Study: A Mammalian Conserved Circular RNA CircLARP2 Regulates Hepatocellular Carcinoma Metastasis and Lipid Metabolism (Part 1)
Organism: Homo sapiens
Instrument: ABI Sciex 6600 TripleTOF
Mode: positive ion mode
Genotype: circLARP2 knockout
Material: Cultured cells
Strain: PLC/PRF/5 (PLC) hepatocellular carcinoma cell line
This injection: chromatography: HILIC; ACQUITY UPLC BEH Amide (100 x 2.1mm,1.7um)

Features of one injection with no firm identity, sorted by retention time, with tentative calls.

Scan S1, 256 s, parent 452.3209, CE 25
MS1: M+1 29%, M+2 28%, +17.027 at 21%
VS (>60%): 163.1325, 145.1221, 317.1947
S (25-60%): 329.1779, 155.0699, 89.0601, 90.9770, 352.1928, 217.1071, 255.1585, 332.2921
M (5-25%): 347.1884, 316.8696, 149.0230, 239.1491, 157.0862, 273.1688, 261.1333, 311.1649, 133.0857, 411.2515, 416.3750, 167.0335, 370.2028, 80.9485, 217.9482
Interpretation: Likely Bis[2-(2-butoxyethoxy)ethyl] hexandioate, CCCCOCCOCCOC(=O)CCCCC(=O)OCCOCCOCCCC or a close isomer (C22H42O8, [M+NH4]+).
Candidates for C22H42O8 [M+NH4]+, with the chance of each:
Bis[2-(2-butoxyethoxy)ethyl] hexandioate, CCCCOCCOCCOC(=O)CCCCC(=O)OCCOCCOCCCC, p=0.33
bis[2-(2-butoxyethoxy)ethyl] 2-propylpropanedioate, CCCCOCCOCCOC(=O)C(CCC)C(=O)OCCOCCOCCCC, p=0.04
bis[2-[2-(2-methylpropoxy)ethoxy]ethyl] hexanedioate, CC(C)COCCOCCOC(=O)CCCCC(=O)OCCOCCOCC(C)C, p=0.04
bis[2-(2-butoxyethoxy)ethyl] 3-methylpentanedioate, CCCCOCCOCCOC(=O)CC(C)CC(=O)OCCOCCOCCCC, p=0.03
not listed, p=0.56
Peak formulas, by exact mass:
89.0601 C4H9O2+
133.0857 C6H13O3+
145.1221 C8H17O2+
149.0230 C8H5O3+
155.0699 C8H11O3+
157.0862 C8H13O3+
163.1325 C8H19O3+
167.0335 C8H7O4+
217.1071 C10H17O5+
239.1491 C10H23O6+

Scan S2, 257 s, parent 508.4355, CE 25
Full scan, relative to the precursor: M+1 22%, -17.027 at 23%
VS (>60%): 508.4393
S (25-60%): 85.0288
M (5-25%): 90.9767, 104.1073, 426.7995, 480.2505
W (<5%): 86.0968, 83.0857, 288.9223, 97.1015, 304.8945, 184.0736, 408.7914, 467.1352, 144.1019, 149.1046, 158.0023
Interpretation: Ion formula probably C31H58NO4+. This spectrum alone may not be enough to confirm it.
Peak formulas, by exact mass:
83.0857 C6H11+
85.0288 C4H5O2+
97.1015 C7H13+
508.4393 C31H58NO4+ precursor

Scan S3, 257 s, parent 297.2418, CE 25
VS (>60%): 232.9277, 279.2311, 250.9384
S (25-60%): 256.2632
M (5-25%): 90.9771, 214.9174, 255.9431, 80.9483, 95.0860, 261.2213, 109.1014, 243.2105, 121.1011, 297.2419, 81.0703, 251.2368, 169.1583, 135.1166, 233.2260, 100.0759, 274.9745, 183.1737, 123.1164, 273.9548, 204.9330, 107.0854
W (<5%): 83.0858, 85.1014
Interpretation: Ion formula C18H33O3+; adduct and structure open. Much of the strong signal is not assigned to this ion. The spectrum may be mixed.

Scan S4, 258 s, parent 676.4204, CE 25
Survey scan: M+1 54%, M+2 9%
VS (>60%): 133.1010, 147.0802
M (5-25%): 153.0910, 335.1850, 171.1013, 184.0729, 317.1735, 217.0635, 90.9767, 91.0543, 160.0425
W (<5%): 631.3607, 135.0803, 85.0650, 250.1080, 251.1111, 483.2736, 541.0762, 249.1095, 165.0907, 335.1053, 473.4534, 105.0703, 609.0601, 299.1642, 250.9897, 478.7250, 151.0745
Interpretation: Low-mass fragments fit 171.1013 C9H15O3+, 147.0802 C10H11O+, 133.1010 C10H13+, 91.0543 C7H7+. Formula: undetermined. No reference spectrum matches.

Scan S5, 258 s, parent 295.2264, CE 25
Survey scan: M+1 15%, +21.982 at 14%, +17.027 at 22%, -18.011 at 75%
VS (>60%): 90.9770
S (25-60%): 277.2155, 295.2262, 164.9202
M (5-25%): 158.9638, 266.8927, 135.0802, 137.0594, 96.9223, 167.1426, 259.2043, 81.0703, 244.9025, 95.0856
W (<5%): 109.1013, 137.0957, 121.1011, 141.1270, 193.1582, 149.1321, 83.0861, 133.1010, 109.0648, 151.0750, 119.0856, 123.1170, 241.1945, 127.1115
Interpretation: Likely formula C18H30O3 ([M+H]+, ion C18H31O3+). Much of the strong signal is not assigned to this ion.

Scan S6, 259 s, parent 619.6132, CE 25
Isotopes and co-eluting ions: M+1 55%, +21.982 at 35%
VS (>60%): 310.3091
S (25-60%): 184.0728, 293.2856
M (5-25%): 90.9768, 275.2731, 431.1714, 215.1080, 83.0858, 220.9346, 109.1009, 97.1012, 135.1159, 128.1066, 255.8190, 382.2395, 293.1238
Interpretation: Possibly a dimer of the ion at 310.3091. Low-mass fragments fit 128.1066 C7H14NO+, 109.1009 C8H13+, 97.1012 C7H13+, 83.0858 C6H11+. Formula: undetermined. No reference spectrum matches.

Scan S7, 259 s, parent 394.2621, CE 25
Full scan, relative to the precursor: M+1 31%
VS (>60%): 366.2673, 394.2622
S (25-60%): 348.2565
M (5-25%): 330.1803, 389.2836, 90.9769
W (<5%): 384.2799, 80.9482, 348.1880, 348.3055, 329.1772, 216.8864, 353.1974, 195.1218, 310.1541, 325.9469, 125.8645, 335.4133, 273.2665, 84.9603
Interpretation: Mass differences fit CO to 366.2673. Tentative formulas, best first: C19H40NO5S+ (38% of fragment height). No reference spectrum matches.

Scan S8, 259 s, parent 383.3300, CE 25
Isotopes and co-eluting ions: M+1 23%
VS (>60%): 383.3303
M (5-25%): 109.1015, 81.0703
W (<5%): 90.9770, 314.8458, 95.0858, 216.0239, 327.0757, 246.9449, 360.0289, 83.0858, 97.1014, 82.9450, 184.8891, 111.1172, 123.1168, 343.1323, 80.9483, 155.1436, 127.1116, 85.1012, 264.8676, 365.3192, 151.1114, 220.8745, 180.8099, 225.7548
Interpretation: Likely formula C27H42O ([M+H]+, ion C27H43O+). A better scan would help confirm this.
Candidates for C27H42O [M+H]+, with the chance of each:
3,5-cholestadien-7-one, CC(C)CCCC(C)C1CCC2C3C(=O)C=C4C=CCCC4(C)C3CCC12C, p=0.24
CC(C)CCCC(C)C1CCC2C3C(C=O)=C4C=CCCC4(C)C3CCC12C, p=0.08
CC(C)CCCC(C)C1CCC2C3C=CC4=CC(O)C=CC4(C)C3CCC12C, p=0.06
CC(C)CCCC(C)C1CCC2C3CC(=O)C4=CC=CCC4(C)C3CCC12C, p=0.03
CC(C)CCCC(C)C1CCC2C3CC=C4C(=O)C=CCC4(C)C3CCC12C, p=0.03
not listed, p=0.56
Peak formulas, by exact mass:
81.0703 C6H9+
83.0858 C6H11+
85.1012 C6H13+
95.0858 C7H11+
97.1014 C7H13+
109.1015 C8H13+
111.1172 C8H15+
123.1168 C9H15+
127.1116 C8H15O+
151.1114 C10H15O+
155.1436 C10H19O+
383.3303 C27H43O+ precursor

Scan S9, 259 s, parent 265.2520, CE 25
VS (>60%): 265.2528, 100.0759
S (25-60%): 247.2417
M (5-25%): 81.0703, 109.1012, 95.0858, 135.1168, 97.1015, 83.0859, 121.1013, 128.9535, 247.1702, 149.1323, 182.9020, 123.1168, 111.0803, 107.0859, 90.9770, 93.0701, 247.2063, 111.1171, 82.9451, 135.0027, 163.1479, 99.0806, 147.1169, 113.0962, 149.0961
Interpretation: Ion formula C18H33O+; adduct and structure open. Possibly formed in the source. The spectrum may be mixed.
Peak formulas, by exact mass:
81.0703 C6H9+ loss of C12H24O
83.0859 C6H11+ loss of C12H22O
93.0701 C7H9+ loss of C11H24O
95.0858 C7H11+ loss of C11H22O
97.1015 C7H13+ loss of C11H20O
99.0806 C6H11O+ loss of C12H22
107.0859 C8H11+ loss of C10H22O
109.1012 C8H13+ loss of C10H20O
111.0803 C7H11O+ loss of C11H22
111.1171 C8H15+ loss of C10H18O
113.0962 C7H13O+ loss of C11H20
121.1013 C9H13+ loss of C9H20O
123.1168 C9H15+ loss of C9H18O
135.1168 C10H15+ loss of C8H18O
149.1323 C11H17+ loss of C7H16O
163.1479 C12H19+ loss of C6H14O
247.2417 C18H31+ loss of H2O
265.2528 C18H33O+ precursor

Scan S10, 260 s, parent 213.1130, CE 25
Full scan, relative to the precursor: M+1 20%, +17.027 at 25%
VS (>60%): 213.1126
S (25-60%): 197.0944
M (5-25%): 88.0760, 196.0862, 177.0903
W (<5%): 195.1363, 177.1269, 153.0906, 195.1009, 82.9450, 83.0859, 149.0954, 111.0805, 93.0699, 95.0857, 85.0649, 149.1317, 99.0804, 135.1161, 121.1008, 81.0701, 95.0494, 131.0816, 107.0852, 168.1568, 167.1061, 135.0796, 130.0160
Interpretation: Likely formula C12H12N4 ([M+H]+, ion C12H13N4+).
Candidates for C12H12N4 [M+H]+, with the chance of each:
carbazole-3,6,9-triamine, Nc1ccc2c(c1)c1cc(N)ccc1n2N, p=0.13
carbazole-2,7,9-triamine, Nc1ccc2c3ccc(N)cc3n(N)c2c1, p=0.10
5,10-dihydrophenazine-2,8-diamine, Nc1ccc2c(c1)Nc1cc(N)ccc1N2, p=0.05
biphenylene-2,3,6,7-tetramine, Nc1cc2c(cc1N)-c1cc(N)c(N)cc1-2, p=0.05
not listed, p=0.67
Peak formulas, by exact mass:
81.0701 C6H9+ loss of C6H4N4
93.0699 C7H9+ loss of C5H4N4
196.0862 C12H10N3+ loss of NH3
197.0944 C12H11N3+•
213.1126 C12H13N4+ precursor

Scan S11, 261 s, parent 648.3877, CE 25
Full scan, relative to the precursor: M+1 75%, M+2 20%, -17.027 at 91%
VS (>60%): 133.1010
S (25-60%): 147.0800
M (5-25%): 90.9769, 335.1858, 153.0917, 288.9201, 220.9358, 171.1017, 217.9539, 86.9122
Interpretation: Ion formula probably C39H54NO7+.
Peak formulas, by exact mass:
133.1010 C10H13+
147.0800 C10H11O+
153.0917 C9H13O2+
171.1017 C9H15O3+
335.1858 C19H27O5+

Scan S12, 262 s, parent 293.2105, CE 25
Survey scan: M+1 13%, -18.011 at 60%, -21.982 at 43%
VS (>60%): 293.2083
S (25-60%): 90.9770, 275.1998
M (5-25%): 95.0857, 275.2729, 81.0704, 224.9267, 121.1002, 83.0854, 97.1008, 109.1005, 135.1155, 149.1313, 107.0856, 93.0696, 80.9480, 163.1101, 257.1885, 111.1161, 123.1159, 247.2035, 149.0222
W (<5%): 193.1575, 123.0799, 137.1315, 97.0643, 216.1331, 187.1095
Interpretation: Mass differences fit H2O to 275.1998. Low-mass fragments fit 107.0856 C8H11+, 97.1008 C7H13+, 95.0857 C7H11+, 93.0696 C7H9+, 83.0854 C6H11+, 81.0704 C6H9+. Formula: undetermined. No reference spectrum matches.

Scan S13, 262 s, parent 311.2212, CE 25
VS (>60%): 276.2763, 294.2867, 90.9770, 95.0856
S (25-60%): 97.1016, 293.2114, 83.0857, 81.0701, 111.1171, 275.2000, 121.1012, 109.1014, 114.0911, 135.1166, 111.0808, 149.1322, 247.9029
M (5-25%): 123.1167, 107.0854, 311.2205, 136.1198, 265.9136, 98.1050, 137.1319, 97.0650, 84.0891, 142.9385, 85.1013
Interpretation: Ion formula C18H31O4+; adduct and structure open. A better scan would help confirm this. The spectrum may be mixed.
Peak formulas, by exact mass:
81.0701 C6H9+
83.0857 C6H11+
85.1013 C6H13+
95.0856 C7H11+
97.0650 C6H9O+
97.1016 C7H13+
107.0854 C8H11+
109.1014 C8H13+
111.0808 C7H11O+
111.1171 C8H15+
121.1012 C9H13+ loss of C9H18O4
123.1167 C9H15+ loss of C9H16O4
135.1166 C10H15+ loss of C8H16O4
137.1319 C10H17+ loss of C8H14O4
149.1322 C11H17+ loss of C7H14O4
275.2000 C18H27O2+ loss of 2 H2O
293.2114 C18H29O3+ loss of H2O
311.2205 C18H31O4+ precursor

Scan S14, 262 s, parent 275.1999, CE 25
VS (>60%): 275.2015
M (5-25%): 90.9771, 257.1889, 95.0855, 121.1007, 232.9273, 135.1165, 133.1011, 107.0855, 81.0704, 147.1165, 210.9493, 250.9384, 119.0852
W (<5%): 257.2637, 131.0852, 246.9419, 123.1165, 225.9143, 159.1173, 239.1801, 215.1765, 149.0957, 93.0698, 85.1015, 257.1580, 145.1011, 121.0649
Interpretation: Ion formula C18H27O2+; adduct and structure open. The spectrum may be mixed.
Peak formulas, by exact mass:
81.0704 C6H9+ loss of C12H18O2
85.1015 C6H13+ loss of C12H14O2
93.0698 C7H9+ loss of C11H18O2
95.0855 C7H11+ loss of C11H16O2
107.0855 C8H11+ loss of C10H16O2
119.0852 C9H11+ loss of C9H16O2
121.0649 C8H9O+ loss of C10H18O
121.1007 C9H13+ loss of C9H14O2
123.1165 C9H15+ loss of C9H12O2
131.0852 C10H11+ loss of C8H16O2
133.1011 C10H13+ loss of C8H14O2
135.1165 C10H15+ loss of C8H12O2
145.1011 C11H13+ loss of C7H14O2
147.1165 C11H15+ loss of C7H12O2
149.0957 C10H13O+ loss of C8H14O
159.1173 C12H15+ loss of C6H12O2
239.1801 C18H23+ loss of 2 H2O
275.2015 C18H27O2+ precursor

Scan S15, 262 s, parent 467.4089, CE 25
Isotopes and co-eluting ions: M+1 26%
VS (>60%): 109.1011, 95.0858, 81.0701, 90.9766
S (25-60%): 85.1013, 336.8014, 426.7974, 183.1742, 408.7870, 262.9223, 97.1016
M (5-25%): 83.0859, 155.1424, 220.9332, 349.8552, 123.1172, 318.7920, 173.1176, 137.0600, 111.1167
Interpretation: Tentative formulas, best first: C29H55O4+ (57% of fragment height). If right, neutral C29H54O4, [M+H]+. Under C29H55O4+: assigned ions: 183.1742 C12H23O+, 173.1176 C9H17O3+, 155.1424 C10H19O+, 137.0600 C8H9O2+, 123.1172 C9H15+, 111.1167 C8H15+, 109.1011 C8H13+, 97.1016 C7H13+, 95.0858 C7H11+, 85.1013 C6H13+, 83.0859 C6H11+, 81.0701 C6H9+. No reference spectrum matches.

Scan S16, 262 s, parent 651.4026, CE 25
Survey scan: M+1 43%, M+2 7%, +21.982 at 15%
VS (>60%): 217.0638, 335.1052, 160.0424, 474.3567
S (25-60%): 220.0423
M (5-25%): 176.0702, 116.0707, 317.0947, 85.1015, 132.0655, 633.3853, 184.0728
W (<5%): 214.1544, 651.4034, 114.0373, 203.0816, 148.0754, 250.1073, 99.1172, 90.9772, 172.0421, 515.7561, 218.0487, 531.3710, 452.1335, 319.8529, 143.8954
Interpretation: Low-mass fragments fit 132.0655 C5H10NO3+, 116.0707 C5H10NO2+, 85.1015 C6H13+. Tentative formulas, best first: C35H59N2O7S+ (90% of fragment height). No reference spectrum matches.

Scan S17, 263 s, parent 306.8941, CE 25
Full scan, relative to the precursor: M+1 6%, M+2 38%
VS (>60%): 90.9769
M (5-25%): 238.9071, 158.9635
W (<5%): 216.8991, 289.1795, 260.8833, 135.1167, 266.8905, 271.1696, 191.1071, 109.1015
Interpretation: Reads as inorganic or metal-containing ion.

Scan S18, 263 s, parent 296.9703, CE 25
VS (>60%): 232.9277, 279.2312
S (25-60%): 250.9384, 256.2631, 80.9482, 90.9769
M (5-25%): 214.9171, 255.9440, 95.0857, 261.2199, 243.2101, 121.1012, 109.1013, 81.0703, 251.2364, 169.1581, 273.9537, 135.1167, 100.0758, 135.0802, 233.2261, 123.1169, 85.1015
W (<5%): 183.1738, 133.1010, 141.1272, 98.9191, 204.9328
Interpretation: Low-mass fragments fit 95.0857 C7H11+, 85.1015 C6H13+, 81.0703 C6H9+. Formula: undetermined. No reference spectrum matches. The spectrum may be mixed.

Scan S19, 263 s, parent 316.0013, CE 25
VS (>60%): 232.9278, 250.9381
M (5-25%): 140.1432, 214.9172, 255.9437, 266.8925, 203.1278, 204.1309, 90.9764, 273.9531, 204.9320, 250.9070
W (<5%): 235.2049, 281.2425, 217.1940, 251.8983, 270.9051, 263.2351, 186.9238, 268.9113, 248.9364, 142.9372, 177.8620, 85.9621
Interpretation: Reads as inorganic or metal-containing ion. The spectrum may be mixed.
